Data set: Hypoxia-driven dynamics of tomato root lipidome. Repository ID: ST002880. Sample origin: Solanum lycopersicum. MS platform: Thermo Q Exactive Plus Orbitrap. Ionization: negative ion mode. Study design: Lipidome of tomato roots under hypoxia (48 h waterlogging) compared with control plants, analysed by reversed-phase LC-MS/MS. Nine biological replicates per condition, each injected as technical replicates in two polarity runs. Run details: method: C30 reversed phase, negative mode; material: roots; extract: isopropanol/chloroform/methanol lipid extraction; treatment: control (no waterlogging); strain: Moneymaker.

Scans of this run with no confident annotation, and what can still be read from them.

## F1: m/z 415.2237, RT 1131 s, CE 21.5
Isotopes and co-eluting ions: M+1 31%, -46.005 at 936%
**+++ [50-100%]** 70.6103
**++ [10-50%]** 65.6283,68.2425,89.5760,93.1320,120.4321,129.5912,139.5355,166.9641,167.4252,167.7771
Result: Tentative composition C23H31N2O5-. A better scan would help confirm this. Some main peaks are unassigned, so the spectrum may be mixed.

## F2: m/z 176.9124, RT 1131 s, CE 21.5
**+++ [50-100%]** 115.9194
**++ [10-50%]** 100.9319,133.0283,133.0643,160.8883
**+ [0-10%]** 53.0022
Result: Reads as inorganic or metal-containing ion. (p = 0.80)

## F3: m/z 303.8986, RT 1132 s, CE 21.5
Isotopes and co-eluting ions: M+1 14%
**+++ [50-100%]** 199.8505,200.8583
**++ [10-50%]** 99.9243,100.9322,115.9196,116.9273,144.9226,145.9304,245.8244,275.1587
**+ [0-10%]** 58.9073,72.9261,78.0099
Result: Reads as inorganic or metal-containing ion. (p = 0.80)

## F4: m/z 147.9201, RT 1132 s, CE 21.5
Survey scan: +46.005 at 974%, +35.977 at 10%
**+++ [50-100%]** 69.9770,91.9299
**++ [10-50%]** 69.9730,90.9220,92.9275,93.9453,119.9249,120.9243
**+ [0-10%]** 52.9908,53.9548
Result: Reads as inorganic or metal-containing ion. (p = 0.80)

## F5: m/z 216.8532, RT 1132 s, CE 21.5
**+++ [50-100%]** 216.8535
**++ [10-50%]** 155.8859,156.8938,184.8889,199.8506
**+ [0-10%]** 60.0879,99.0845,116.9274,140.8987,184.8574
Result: Reads as inorganic or metal-containing ion. (p = 0.80)

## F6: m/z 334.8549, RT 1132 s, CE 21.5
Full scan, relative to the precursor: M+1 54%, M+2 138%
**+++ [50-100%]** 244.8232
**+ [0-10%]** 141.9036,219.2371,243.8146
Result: Reads as inorganic or metal-containing ion. (p = 0.80)

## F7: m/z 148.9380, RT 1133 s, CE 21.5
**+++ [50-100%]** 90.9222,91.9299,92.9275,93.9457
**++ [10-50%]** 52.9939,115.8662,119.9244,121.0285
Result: Reads as inorganic or metal-containing ion. (p = 0.80) The spectrum may be mixed.

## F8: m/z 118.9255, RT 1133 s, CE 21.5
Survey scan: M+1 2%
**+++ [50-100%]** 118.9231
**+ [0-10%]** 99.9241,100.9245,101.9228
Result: Reads as inorganic or metal-containing ion. (p = 0.80)

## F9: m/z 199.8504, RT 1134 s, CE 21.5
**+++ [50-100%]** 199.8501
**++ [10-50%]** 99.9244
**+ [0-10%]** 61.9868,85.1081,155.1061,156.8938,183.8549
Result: Reads as inorganic or metal-containing ion. (p = 0.80)

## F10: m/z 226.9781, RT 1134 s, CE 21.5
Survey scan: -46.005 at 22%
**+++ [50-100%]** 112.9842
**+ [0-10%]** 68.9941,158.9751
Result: Reads as inorganic or metal-containing ion. A better scan would help confirm this. (p = 0.74)

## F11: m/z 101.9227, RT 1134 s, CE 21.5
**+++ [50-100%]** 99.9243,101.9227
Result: Reads as inorganic or metal-containing ion. A better scan would help confirm this. (p = 0.78) The spectrum may be mixed.

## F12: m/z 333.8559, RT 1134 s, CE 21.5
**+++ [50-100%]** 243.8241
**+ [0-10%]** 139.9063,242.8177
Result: Reads as inorganic or metal-containing ion. (p = 0.80)

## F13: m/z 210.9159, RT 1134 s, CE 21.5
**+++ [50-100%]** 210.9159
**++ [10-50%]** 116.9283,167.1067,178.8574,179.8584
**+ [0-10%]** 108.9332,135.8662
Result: Reads as inorganic or metal-containing ion. (p = 0.80)

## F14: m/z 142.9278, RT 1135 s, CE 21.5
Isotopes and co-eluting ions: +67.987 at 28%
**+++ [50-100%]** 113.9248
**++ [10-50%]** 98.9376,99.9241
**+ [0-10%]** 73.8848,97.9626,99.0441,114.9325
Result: Reads as inorganic or metal-containing ion. (p = 0.80)

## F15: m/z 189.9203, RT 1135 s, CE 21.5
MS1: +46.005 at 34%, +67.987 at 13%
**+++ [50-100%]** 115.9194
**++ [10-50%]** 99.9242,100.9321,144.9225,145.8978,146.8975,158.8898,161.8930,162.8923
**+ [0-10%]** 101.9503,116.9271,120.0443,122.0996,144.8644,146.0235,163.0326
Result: Reads as inorganic or metal-containing ion. (p = 0.80)
